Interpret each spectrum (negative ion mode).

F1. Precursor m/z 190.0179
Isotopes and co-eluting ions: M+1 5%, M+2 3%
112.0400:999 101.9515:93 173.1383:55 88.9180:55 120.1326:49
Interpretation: Likely formula C6H9NO4S ([M-H]-, ion C6H8NO4S-). Elutes at 4.4 min. Collision energy 35.
Peak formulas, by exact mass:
m/z 112.0400 C5H6NO2-

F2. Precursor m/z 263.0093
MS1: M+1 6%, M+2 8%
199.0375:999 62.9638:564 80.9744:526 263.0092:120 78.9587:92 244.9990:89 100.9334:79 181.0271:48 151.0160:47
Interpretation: Ion formula probably C5H13O8P2-. Elutes at 4.4 min. Collision energy 35.
Peak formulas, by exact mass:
m/z 78.9587 O3P-
m/z 80.9744 H2O3P-
m/z 151.0160 C4H8O4P-
m/z 181.0271 C5H10O5P-
m/z 263.0092 C5H13O8P2- (precursor)

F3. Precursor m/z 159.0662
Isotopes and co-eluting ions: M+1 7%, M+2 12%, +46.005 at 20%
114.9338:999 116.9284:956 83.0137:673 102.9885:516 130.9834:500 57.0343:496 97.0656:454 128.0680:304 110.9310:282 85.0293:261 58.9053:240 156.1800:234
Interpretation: Composition C7H11O4-; not identified further. This scan alone may not settle the call. Some main peaks are unassigned, so the spectrum may be mixed. Elutes at 4.4 min. Collision energy 35.

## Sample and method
Species: Homo sapiens
Acquired on: Thermo Fusion Tribrid Orbitrap
Study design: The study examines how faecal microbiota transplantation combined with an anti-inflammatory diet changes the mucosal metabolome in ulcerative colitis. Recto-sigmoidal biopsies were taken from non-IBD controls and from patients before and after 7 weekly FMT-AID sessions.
Sample: clinical group: ulcerative colitis; material: colon biopsy; treatment: before FMT-AID; chromatography: Reversed phase; ACQUITY UPLC CSH C18 (100 x 1 mm, 1.7 um); sample source: Biopsy
Study: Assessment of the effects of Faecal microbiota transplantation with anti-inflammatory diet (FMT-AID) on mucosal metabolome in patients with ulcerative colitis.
